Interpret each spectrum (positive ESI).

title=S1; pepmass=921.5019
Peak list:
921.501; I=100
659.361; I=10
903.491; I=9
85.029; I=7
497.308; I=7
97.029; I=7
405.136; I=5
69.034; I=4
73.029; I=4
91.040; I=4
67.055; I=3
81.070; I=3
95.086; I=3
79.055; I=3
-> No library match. No formula scored well. Small ions: 97.029 C5H5O2+, 95.086 C7H11+, 91.040 C3H7O3+, 85.029 C4H5O2+, 81.070 C6H9+, 79.055 C6H7+, 69.034 C4H5O+. CE 27.5.

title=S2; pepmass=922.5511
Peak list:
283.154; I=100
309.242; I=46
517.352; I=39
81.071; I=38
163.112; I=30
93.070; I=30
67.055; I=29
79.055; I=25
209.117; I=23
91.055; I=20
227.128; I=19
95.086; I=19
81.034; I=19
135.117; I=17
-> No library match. No formula scored well. Small ions: 163.112 C11H15O+, 135.117 C10H15+, 95.086 C7H11+, 93.070 C7H9+, 91.055 C7H7+, 81.071 C6H9+, 81.034 C5H5O+, 79.055 C6H7+. CE 27.5.

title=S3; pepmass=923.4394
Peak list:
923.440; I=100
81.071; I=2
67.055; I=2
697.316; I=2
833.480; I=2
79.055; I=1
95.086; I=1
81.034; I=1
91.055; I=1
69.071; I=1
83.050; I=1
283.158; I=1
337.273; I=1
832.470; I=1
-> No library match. No formula scored well. Small ions: 95.086 C7H11+, 91.055 C7H7+, 81.071 C6H9+, 81.034 C5H5O+, 79.055 C6H7+, 69.071 C5H9+. CE 27.5.

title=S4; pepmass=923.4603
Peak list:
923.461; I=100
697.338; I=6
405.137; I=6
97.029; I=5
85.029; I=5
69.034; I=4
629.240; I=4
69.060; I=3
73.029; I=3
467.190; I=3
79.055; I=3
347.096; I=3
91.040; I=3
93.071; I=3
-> Tentative composition C45H72NaO18+. CE 27.5.
Assigned peaks: 923.461 = C45H72NaO18+ (precursor); 467.190 = C21H32NaO10+; 405.137 = C15H26NaO11+; 347.096 = C12H20NaO10+; 97.029 = C5H5O2+; 93.071 = C7H9+; 91.040 = C3H7O3+; 85.029 = C4H5O2+; 79.055 = C6H7+; 73.029 = C3H5O2+; 69.034 = C4H5O+

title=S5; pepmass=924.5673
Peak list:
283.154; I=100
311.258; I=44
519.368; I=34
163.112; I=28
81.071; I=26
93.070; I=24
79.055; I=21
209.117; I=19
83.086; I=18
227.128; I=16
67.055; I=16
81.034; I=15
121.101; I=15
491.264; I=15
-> Tentative composition C49H82NO15+. CE 27.5.
Assigned peaks: 519.368 = C31H51O6+; 491.264 = C27H39O8+; 283.154 = C15H23O5+; 227.128 = C12H19O4+; 209.117 = C12H17O3+; 163.112 = C11H15O+; 121.101 = C9H13+; 93.070 = C7H9+; 83.086 = C6H11+; 81.071 = C6H9+; 81.034 = C5H5O+; 79.055 = C6H7+; 67.055 = C5H7+

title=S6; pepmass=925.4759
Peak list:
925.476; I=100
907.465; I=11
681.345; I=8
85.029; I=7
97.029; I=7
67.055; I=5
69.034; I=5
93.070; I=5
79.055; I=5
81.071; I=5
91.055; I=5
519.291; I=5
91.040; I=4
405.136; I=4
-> C45H74NaO18+; most likely C45H74O18 as [M+Na]+. No structure assigned. CE 27.5.
Assigned peaks: 925.476 = C45H74NaO18+ (precursor); 97.029 = C5H5O2+; 93.070 = C7H9+; 91.055 = C7H7+; 91.040 = C3H7O3+; 85.029 = C4H5O2+; 81.071 = C6H9+; 79.055 = C6H7+; 69.034 = C4H5O+; 67.055 = C5H7+

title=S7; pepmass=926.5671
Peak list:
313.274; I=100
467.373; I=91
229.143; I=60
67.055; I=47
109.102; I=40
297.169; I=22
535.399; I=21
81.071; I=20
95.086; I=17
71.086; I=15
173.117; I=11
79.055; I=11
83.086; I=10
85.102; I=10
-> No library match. No formula scored well. Small ions: 173.117 C9H17O3+, 109.102 C8H13+, 95.086 C7H11+, 85.102 C6H13+, 83.086 C6H11+, 81.071 C6H9+, 79.055 C6H7+. CE 27.5.

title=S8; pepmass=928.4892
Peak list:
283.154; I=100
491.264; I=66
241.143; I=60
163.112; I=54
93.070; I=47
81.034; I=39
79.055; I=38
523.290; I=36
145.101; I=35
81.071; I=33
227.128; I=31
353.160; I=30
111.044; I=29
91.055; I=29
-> C46H74NO18+; most likely C46H70O18 as [M+NH4]+. No structure assigned. CE 27.5.
Assigned peaks: 523.290 = C28H43O9+; 491.264 = C27H39O8+; 353.160 = C18H25O7+; 283.154 = C15H23O5+; 241.143 = C13H21O4+; 227.128 = C12H19O4+; 163.112 = C11H15O+; 145.101 = C11H13+; 111.044 = C6H7O2+; 93.070 = C7H9+; 91.055 = C7H7+; 81.071 = C6H9+; 81.034 = C5H5O+; 79.055 = C6H7+
Structure candidates for C46H70O18 [M+NH4]+, most likely first: CCCC(=O)OC1C(=CC(=O)OC)CC2CC(C(C)O)OC(=O)CC(O)CC3CC(OC(=O)CC(C)C)C(C)(C)C(O)(CC4CC5(CC(C=CC(C)(C)C1(O)O2)O4)OC5C(=O)OC)O3 0.13; not listed 0.87

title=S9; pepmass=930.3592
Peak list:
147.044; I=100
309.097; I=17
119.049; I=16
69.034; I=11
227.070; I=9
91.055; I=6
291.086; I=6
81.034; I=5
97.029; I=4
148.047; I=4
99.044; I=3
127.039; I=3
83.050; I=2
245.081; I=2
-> C42H60NO22+; most likely C42H56O22 as [M+NH4]+. No structure assigned. CE 27.5.
Assigned peaks: 309.097 = C15H17O7+; 227.070 = C14H11O3+; 147.044 = C9H7O2+; 119.049 = C8H7O+; 91.055 = C7H7+; 81.034 = C5H5O+; 69.034 = C4H5O+

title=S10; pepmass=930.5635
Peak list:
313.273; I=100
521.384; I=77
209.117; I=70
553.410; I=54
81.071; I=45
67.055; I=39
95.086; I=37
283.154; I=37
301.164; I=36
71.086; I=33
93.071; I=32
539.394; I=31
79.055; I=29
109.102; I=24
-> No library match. No formula scored well. Small ions: 109.102 C8H13+, 95.086 C7H11+, 93.071 C7H9+, 81.071 C6H9+, 79.055 C6H7+. CE 27.5.

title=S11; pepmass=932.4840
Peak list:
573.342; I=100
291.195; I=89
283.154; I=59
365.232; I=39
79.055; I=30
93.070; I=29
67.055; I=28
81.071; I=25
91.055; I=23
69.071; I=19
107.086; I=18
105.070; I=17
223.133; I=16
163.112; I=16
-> C45H74NO19+; most likely C45H70O19 as [M+NH4]+. No structure assigned. CE 27.5.
Assigned peaks: 573.342 = C33H49O8+; 365.232 = C21H33O5+; 291.195 = C18H27O3+; 283.154 = C15H23O5+; 223.133 = C13H19O3+; 163.112 = C11H15O+; 107.086 = C8H11+; 105.070 = C8H9+; 93.070 = C7H9+; 91.055 = C7H7+; 81.071 = C6H9+; 79.055 = C6H7+; 69.071 = C5H9+; 67.055 = C5H7+

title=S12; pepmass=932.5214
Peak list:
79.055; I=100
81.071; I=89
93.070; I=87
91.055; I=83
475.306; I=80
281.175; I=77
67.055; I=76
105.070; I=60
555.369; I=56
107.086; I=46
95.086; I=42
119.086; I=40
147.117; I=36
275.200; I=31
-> C46H78NO18+; most likely C46H74O18 as [M+NH4]+. No structure assigned. CE 27.5.
Assigned peaks: 555.369 = C34H51O6+; 475.306 = C28H43O6+; 281.175 = C16H25O4+; 275.200 = C18H27O2+; 147.117 = C11H15+; 119.086 = C9H11+; 107.086 = C8H11+; 105.070 = C8H9+; 95.086 = C7H11+; 93.070 = C7H9+; 91.055 = C7H7+; 81.071 = C6H9+; 79.055 = C6H7+; 67.055 = C5H7+

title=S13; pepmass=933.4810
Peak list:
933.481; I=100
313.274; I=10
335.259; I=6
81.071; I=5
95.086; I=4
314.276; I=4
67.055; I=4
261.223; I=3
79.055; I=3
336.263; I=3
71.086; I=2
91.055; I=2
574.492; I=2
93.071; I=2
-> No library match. No formula scored well. Small ions: 95.086 C7H11+, 91.055 C7H7+. CE 27.5.

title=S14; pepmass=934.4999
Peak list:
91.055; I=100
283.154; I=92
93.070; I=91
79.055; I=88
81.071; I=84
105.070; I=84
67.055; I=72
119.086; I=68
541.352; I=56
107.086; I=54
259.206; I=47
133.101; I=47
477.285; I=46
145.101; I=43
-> Tentative composition C45H76NO19+. CE 27.5.
Assigned peaks: 541.352 = C33H49O6+; 477.285 = C27H41O7+; 283.154 = C15H23O5+; 259.206 = C18H27O+; 145.101 = C11H13+; 133.101 = C10H13+; 119.086 = C9H11+; 107.086 = C8H11+; 105.070 = C8H9+; 93.070 = C7H9+; 91.055 = C7H7+; 81.071 = C6H9+; 79.055 = C6H7+; 67.055 = C5H7+

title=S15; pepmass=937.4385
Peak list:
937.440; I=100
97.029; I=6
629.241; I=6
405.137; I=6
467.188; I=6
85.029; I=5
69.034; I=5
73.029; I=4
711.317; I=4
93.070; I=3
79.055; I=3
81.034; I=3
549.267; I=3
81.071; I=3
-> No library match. No formula scored well. Small ions: 97.029 C5H5O2+, 93.070 C7H9+, 85.029 C4H5O2+, 81.071 C6H9+, 81.034 C5H5O+, 79.055 C6H7+, 73.029 C3H5O2+. CE 27.5.

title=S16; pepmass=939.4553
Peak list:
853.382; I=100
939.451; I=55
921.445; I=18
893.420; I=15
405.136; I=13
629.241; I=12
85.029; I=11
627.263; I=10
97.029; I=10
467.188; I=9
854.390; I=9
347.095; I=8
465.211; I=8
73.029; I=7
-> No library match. No formula scored well. Losses from the precursor: H2O to 921.445. Small ions: 97.029 C5H5O2+, 85.029 C4H5O2+. CE 27.5.

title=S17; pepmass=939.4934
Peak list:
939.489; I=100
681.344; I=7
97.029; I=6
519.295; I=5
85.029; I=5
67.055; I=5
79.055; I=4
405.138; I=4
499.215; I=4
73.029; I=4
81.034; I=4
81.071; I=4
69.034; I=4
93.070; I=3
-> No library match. No formula scored well. Small ions: 97.029 C5H5O2+, 93.070 C7H9+, 85.029 C4H5O2+, 81.071 C6H9+, 81.034 C5H5O+, 79.055 C6H7+. CE 27.5.

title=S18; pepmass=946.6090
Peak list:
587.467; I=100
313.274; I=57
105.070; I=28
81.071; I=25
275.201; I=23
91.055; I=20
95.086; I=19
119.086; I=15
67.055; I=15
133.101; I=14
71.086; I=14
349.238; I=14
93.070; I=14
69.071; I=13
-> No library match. No formula scored well. Small ions: 133.101 C10H13+, 119.086 C9H11+, 105.070 C8H9+, 95.086 C7H11+, 93.070 C7H9+, 91.055 C7H7+, 81.071 C6H9+, 71.086 C5H11+. CE 27.5.

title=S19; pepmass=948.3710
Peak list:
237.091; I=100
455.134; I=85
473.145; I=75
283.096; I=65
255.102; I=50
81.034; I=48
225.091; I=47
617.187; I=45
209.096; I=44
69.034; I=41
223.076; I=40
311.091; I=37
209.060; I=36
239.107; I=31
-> Tentative composition C42H62NO23+. CE 27.5.
Assigned peaks: 473.145 = C24H25O10+; 455.134 = C24H23O9+; 311.091 = C18H15O5+; 283.096 = C17H15O4+; 255.102 = C16H15O3+; 239.107 = C16H15O2+; 237.091 = C16H13O2+; 225.091 = C15H13O2+; 223.076 = C15H11O2+; 209.096 = C15H13O+; 209.060 = C14H9O2+; 81.034 = C5H5O+; 69.034 = C4H5O+

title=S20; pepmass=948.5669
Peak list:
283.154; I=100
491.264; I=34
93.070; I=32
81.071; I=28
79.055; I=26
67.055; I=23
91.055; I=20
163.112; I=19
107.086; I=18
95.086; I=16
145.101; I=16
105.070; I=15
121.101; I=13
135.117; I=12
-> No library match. No formula scored well. Small ions: 163.112 C11H15O+, 145.101 C11H13+, 135.117 C10H15+, 121.101 C9H13+, 107.086 C8H11+, 105.070 C8H9+, 95.086 C7H11+, 93.070 C7H9+, 91.055 C7H7+, 81.071 C6H9+, 79.055 C6H7+. CE 27.5.

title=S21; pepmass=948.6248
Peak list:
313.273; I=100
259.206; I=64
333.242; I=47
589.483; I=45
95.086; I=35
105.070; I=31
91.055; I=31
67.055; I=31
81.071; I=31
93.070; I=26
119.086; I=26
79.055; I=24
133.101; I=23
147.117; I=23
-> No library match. No formula scored well. Small ions: 147.117 C11H15+, 133.101 C10H13+, 119.086 C9H11+, 105.070 C8H9+, 95.086 C7H11+, 93.070 C7H9+, 91.055 C7H7+, 81.071 C6H9+, 79.055 C6H7+. CE 27.5.

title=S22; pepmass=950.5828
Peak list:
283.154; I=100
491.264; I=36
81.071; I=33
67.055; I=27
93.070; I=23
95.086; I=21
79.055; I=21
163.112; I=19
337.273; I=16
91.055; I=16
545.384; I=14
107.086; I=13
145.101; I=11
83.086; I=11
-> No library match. No formula scored well. Small ions: 163.112 C11H15O+, 145.101 C11H13+, 107.086 C8H11+, 95.086 C7H11+, 93.070 C7H9+, 91.055 C7H7+, 83.086 C6H11+, 81.071 C6H9+, 79.055 C6H7+. CE 27.5.

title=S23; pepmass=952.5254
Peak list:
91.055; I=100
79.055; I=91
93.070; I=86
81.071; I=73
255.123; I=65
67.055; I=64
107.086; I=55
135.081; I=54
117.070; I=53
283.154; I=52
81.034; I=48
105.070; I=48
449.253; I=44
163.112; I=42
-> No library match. No formula scored well. Small ions: 163.112 C11H15O+, 135.081 C9H11O+, 117.070 C9H9+, 107.086 C8H11+, 105.070 C8H9+, 93.070 C7H9+, 91.055 C7H7+, 81.071 C6H9+, 81.034 C5H5O+, 79.055 C6H7+. CE 27.5.

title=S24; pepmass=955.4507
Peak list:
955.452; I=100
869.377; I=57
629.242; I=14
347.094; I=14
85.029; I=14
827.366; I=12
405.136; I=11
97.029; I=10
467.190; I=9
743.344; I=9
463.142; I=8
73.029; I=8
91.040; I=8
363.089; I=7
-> Tentative composition C45H72NaO20+. CE 27.5.

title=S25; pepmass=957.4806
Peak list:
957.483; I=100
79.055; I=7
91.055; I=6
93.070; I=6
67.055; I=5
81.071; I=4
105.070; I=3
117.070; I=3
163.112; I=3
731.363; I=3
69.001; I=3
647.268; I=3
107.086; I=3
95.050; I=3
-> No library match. No formula scored well. Small ions: 163.112 C11H15O+, 117.070 C9H9+, 107.086 C8H11+, 105.070 C8H9+, 95.050 C6H7O+, 93.070 C7H9+, 91.055 C7H7+, 81.071 C6H9+, 79.055 C6H7+. CE 27.5.

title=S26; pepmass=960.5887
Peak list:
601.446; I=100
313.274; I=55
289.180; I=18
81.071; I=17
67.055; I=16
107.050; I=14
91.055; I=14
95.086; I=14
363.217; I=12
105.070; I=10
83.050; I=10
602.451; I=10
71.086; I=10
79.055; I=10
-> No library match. No formula scored well. Small ions: 107.050 C7H7O+, 105.070 C8H9+, 95.086 C7H11+, 91.055 C7H7+, 83.050 C5H7O+, 81.071 C6H9+, 79.055 C6H7+. CE 27.5.

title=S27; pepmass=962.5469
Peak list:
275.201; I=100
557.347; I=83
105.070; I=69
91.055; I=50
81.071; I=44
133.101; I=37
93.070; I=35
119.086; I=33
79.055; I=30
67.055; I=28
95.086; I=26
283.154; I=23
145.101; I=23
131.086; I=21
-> Tentative composition C51H80NO16+. CE 27.5.
Assigned peaks: 557.347 = C33H49O7+; 283.154 = C15H23O5+; 275.201 = C18H27O2+; 145.101 = C11H13+; 133.101 = C10H13+; 131.086 = C10H11+; 119.086 = C9H11+; 105.070 = C8H9+; 95.086 = C7H11+; 93.070 = C7H9+; 91.055 = C7H7+; 81.071 = C6H9+; 79.055 = C6H7+; 67.055 = C5H7+

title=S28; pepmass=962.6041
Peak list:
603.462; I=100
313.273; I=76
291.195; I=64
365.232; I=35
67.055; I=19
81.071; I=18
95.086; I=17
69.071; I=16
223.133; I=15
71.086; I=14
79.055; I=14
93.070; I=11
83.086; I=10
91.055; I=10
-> Tentative composition C49H88NO17+. CE 27.5.
Assigned peaks: 603.462 = C37H63O6+; 365.232 = C21H33O5+; 313.273 = C19H37O3+; 291.195 = C18H27O3+; 223.133 = C13H19O3+; 95.086 = C7H11+; 93.070 = C7H9+; 91.055 = C7H7+; 83.086 = C6H11+; 81.071 = C6H9+; 79.055 = C6H7+; 71.086 = C5H11+; 69.071 = C5H9+; 67.055 = C5H7+

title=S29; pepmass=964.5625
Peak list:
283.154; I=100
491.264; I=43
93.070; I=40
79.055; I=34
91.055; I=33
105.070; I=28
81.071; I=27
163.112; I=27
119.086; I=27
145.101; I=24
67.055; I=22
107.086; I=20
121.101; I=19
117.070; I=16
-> Tentative composition C51H82NO16+. CE 27.5.
Assigned peaks: 491.264 = C27H39O8+; 283.154 = C15H23O5+; 163.112 = C11H15O+; 145.101 = C11H13+; 121.101 = C9H13+; 119.086 = C9H11+; 117.070 = C9H9+; 107.086 = C8H11+; 105.070 = C8H9+; 93.070 = C7H9+; 91.055 = C7H7+; 81.071 = C6H9+; 79.055 = C6H7+; 67.055 = C5H7+

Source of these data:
Species named by the depositors: Lygodium japonicum
MS platform: Q Exactive
Project: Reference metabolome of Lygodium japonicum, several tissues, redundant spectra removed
